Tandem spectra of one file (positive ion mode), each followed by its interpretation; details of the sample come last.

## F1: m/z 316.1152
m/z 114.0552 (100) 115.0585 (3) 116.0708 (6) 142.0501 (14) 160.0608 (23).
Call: Tentative composition C15H19NNaO5+. Another ion of the same compound would help confirm this. Confidence 0.53. tR 42 s.
Annotated peaks: m/z 114.0552 C5H8NO2+ | m/z 116.0708 C5H10NO2+ | m/z 142.0501 C6H8NO3+ | m/z 160.0608 C6H10NO4+

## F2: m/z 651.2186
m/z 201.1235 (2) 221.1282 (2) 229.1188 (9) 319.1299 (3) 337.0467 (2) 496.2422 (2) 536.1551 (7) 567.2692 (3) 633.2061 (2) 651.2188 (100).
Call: Unknown. tR 129 s.

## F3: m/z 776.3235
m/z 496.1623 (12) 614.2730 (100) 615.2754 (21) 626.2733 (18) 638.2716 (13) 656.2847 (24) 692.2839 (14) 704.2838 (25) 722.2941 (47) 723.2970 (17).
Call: Losses from the precursor: 3 H2O to 722.2941, C6H10O5 to 614.2730. tR 132 s.

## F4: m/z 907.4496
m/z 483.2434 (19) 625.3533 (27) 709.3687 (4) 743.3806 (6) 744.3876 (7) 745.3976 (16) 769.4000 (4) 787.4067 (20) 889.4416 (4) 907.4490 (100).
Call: Ion C37H68N6NaO18+, likely [M+Na]+ of C37H68N6O18; structure open. Another ion of the same compound would help confirm this. Confidence 0.71. tR 132 s.
Annotated peaks: m/z 709.3687 C34H53N4O12+ | m/z 889.4416 C37H66N6NaO17+ (H2O lost) | m/z 907.4490 precursor

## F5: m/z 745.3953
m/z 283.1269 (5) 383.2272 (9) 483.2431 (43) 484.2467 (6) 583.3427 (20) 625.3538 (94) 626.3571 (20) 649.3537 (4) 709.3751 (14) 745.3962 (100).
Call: [M+Na]+ of C31H58N6O13; a weak lead is CC(=O)N(O)CCCCCNC(=O)CCC(=O)N(O)CCCCCNC(=O)CCC(=O)N(O)CCCCCNCC1(O)OC(CO)C(O)C1O or something close to it. Class: Organooxygen compounds. Another ion of the same compound would help confirm this. Confidence 0.50. tR 133 s.
Annotated peaks: m/z 583.3427 C25H48N6NaO8+ | m/z 745.3962 precursor

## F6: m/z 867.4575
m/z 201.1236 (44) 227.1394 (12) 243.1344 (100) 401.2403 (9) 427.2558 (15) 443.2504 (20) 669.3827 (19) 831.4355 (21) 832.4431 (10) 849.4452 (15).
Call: Tentative composition C37H67N6O17+. Another ion of the same compound would help confirm this. Confidence 0.72. tR 140 s.
Annotated peaks: m/z 227.1394 C11H19N2O3+ | m/z 243.1344 C11H19N2O4+ | m/z 401.2403 C18H33N4O6+ | m/z 831.4355 C37H63N6O15+ (2 H2O lost) | m/z 832.4431 C37H64N6O15+• | m/z 849.4452 C37H65N6O16+ (H2O lost)

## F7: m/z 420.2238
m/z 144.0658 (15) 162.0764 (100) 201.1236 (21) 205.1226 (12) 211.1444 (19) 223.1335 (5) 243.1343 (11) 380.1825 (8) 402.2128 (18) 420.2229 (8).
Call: Losses from the precursor: H2O to 402.2128. Fragments with one fitting formula: 162.0764 C6H12NO4+, 144.0658 C6H10NO3+. tR 141 s.

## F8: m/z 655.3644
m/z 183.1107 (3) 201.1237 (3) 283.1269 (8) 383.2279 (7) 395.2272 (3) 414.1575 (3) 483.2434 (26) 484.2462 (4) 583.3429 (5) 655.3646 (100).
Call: Ion C28H52N6NaO10+, likely [M+Na]+ of C28H52N6O10; structure open. Another ion of the same compound would help confirm this. Confidence 0.88. tR 145 s.
Annotated peaks: m/z 183.1107 C7H16N2NaO2+ | m/z 283.1269 C11H20N2NaO5+ | m/z 483.2434 C20H36N4NaO8+ | m/z 583.3429 C25H48N6NaO8+ (C3H4O2 lost) | m/z 655.3646 precursor

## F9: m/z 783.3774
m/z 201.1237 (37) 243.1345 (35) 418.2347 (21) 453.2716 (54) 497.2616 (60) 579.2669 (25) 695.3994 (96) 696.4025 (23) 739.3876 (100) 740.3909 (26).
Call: Losses from the precursor: CO2 to 739.3876. tR 147 s.

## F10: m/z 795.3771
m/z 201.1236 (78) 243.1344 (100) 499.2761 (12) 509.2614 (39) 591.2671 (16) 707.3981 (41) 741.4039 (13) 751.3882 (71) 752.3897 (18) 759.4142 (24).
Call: Losses from the precursor: CO2 to 751.3882. tR 152 s.

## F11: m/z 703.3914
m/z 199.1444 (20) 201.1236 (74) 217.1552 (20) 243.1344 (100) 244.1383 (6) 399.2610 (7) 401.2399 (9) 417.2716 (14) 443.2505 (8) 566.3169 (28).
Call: Not annotated. tR 153 s.

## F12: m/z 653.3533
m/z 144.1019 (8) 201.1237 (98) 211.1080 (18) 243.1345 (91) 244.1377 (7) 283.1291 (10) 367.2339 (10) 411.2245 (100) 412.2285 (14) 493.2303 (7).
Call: Fragments with one fitting formula: 144.1019 C7H14NO2+. tR 154 s.

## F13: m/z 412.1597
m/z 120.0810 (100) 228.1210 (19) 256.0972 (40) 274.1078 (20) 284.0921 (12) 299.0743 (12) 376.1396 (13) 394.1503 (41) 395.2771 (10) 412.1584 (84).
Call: Ion C19H26NO9+, likely [M+H]+ of C19H25NO9; structure open. Confidence 0.90. tR 160 s.
Annotated peaks: m/z 120.0810 C8H10N+ | m/z 274.1078 C15H16NO4+ | m/z 284.0921 C16H14NO4+ | m/z 376.1396 C19H22NO7+ (2 H2O lost) | m/z 394.1503 C19H24NO8+ (H2O lost) | m/z 412.1584 precursor

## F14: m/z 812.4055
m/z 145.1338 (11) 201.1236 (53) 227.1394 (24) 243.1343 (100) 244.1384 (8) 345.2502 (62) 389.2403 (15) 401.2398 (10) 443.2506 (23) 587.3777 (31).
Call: Fragments with one fitting formula: 145.1338 C7H17N2O+. tR 164 s.

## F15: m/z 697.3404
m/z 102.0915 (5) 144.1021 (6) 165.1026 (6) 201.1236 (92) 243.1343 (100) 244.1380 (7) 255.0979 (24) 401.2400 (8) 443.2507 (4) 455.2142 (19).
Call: Ranked ion formulas (unconfirmed): C31H49N6O12+, score 0.09. Fragments with one fitting formula: 165.1026 C9H13N2O+, 144.1021 C7H14NO2+. tR 165 s.

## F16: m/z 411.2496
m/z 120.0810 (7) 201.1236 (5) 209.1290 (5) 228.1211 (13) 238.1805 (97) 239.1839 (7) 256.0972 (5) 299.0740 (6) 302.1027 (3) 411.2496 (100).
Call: Ranked ion formulas (unconfirmed): C21H35N2O6+, score 0.10. Fragments with one fitting formula: 120.0810 C8H10N+. tR 168 s.

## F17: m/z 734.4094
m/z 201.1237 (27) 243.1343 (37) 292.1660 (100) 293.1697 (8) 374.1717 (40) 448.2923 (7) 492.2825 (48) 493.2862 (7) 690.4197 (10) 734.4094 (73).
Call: Ion C35H56N7O10+, likely [M+H]+ of C35H55N7O10; structure open. Confidence 0.82. tR 171 s.
Candidates for C35H55N7O10 [M+H]+, with the chance of each: 20% CC(=O)N(O)CCCCCNC(=O)CCC(=O)N(O)CCCCCNC(=O)CCC(=O)N(O)CCCCCNC(=O)Cc1c[nH]c2ccc(O)cc12 | 80% other
Annotated peaks: m/z 243.1343 C11H19N2O4+ | m/z 292.1660 C15H22N3O3+ | m/z 690.4197 C34H56N7O8+ (CO2 lost) | m/z 734.4094 precursor

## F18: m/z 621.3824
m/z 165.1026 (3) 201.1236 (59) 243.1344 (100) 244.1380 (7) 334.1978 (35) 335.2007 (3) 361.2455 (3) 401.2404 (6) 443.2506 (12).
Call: Tentative composition C27H53N6O10+. Another ion of the same compound would help confirm this. Confidence 0.50. tR 172 s.
Annotated peaks: m/z 243.1344 C11H19N2O4+ | m/z 334.1978 C14H28N3O6+ | m/z 401.2404 C18H33N4O6+ | m/z 443.2506 C20H35N4O7+

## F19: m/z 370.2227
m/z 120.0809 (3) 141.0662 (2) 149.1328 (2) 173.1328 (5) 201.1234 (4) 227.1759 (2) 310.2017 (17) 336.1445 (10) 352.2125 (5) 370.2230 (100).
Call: Tentative composition C19H32NO6+. Confidence 0.59. tR 180 s.
Annotated peaks: m/z 120.0809 C8H10N+ | m/z 149.1328 C11H17+ | m/z 173.1328 C13H17+ | m/z 310.2017 C17H28NO4+ (C2H4O2 lost) | m/z 352.2125 C19H30NO5+ (H2O lost) | m/z 370.2230 precursor

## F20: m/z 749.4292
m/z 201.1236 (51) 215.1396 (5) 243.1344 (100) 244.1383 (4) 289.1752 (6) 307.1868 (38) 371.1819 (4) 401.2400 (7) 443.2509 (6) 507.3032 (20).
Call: Not annotated. tR 180 s.

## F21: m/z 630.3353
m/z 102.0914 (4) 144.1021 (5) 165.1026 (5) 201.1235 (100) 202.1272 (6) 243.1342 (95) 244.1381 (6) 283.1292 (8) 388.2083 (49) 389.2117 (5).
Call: Fragments with one fitting formula: 165.1026 C9H13N2O+, 144.1021 C7H14NO2+. tR 182 s.

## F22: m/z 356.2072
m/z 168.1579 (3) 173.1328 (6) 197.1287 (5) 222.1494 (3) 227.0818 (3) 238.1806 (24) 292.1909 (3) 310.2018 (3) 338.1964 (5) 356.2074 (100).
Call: Ion C18H30NO6+, likely [M+H]+ of C18H29NO6; structure open. Confidence 0.78. tR 186 s.
Annotated peaks: m/z 173.1328 C13H17+ | m/z 222.1494 C13H20NO2+ | m/z 238.1806 C14H24NO2+ | m/z 292.1909 C17H26NO3+ (CH2O2 + H2O lost) | m/z 310.2018 C17H28NO4+ (CH2O2 lost) | m/z 338.1964 C18H28NO5+ (H2O lost) | m/z 356.2074 precursor

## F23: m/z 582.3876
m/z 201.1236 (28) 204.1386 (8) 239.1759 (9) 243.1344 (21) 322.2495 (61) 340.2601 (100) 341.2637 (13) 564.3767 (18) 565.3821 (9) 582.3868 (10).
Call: Tentative composition C29H52N5O7+. Confidence 0.58. tR 213 s.
Annotated peaks: m/z 204.1386 C13H18NO+ | m/z 239.1759 C13H23N2O2+ | m/z 243.1344 C11H19N2O4+ | m/z 322.2495 C18H32N3O2+ | m/z 340.2601 C18H34N3O3+ | m/z 564.3767 C29H50N5O6+ (H2O lost) | m/z 582.3868 precursor

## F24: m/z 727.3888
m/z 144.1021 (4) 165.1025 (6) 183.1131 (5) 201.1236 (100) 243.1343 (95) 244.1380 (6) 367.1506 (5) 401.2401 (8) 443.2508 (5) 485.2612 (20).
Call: Tentative composition C33H55N6O12+. Confidence 0.51. tR 216 s.
Annotated peaks: m/z 144.1021 C7H14NO2+ | m/z 165.1025 C9H13N2O+ | m/z 183.1131 C9H15N2O2+ | m/z 243.1343 C11H19N2O4+

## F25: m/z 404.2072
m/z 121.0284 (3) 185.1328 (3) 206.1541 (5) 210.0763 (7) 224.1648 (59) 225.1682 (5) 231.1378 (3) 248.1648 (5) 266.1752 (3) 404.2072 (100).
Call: Tentative composition C22H30NO6+. Confidence 0.82. tR 233 s.
Candidates for C22H26O6 [M+NH4]+, with the chance of each: 17% Tofogliflozin, CCc1ccc(Cc2ccc3c(c2)C2(OC3)OC(CO)C(O)C(O)C2O)cc1 | 83% other
Annotated peaks: m/z 121.0284 C7H5O2+ | m/z 185.1328 C14H17+ | m/z 206.1541 C13H20NO+ | m/z 210.0763 C10H12NO4+ | m/z 224.1648 C13H22NO2+ | m/z 231.1378 C15H19O2+ | m/z 248.1648 C15H22NO2+ | m/z 266.1752 C15H24NO3+ | m/z 404.2072 precursor

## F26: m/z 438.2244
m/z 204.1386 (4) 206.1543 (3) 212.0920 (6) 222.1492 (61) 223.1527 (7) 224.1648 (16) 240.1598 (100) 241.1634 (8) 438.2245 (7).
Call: Ranked ion formulas (unconfirmed): C21H32N3O7+, score 0.15. tR 239 s.

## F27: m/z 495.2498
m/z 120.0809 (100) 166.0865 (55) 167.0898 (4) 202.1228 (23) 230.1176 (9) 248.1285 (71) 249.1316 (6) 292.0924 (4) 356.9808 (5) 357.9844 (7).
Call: Tentative composition C28H35N2O6+. Confidence 0.80. tR 259 s.
Annotated peaks: m/z 120.0809 C8H10N+ | m/z 166.0865 C9H12NO2+ | m/z 202.1228 C13H16NO+ | m/z 230.1176 C14H16NO2+ | m/z 248.1285 C14H18NO3+

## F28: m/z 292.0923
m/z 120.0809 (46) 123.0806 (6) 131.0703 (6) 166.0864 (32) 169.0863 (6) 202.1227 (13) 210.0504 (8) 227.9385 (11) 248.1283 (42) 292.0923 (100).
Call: Fragments with one fitting formula: 169.0863 C9H13O3+, 131.0703 C6H11O3+, 123.0806 C8H11O+, 120.0809 C8H10N+. tR 260 s.

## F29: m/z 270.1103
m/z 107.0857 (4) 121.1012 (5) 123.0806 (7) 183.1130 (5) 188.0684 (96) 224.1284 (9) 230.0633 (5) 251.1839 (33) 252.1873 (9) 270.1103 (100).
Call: Ion C14H17NNaO3+, likely [M+Na]+ of C14H17NO3; structure open. Class: Carboxylic acids and derivatives. This scan alone may not settle the call. Confidence 0.87. tR 265 s.
Candidates for C14H17NO3 [M+Na]+, with the chance of each: 29% 2-(3-methylbut-2-enoylamino)-3-phenylpropanoic acid, CC(C)=CC(=O)NC(Cc1ccccc1)C(=O)O | 5% 2-(pent-2-enoylamino)-3-phenylpropanoic acid, CCC=CC(=O)NC(Cc1ccccc1)C(=O)O (in silico) | 66% other
Annotated peaks: m/z 107.0857 C8H11+ | m/z 121.1012 C9H13+ | m/z 123.0806 C8H11O+ | m/z 188.0684 C9H11NNaO2+ (C5H6O lost) | m/z 270.1103 precursor

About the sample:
Species: Streptomyces sp. BK340
MS platform: Q Exactive
Strain: Streptomyces sp. BK340
Extract: methanol-water (1:1)
Method: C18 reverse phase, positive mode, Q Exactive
Medium: R2A
Material: culture supernatant
Dataset: Populus trees 153 microbial isolates
Tags: Populus tree, Plant-microbiome
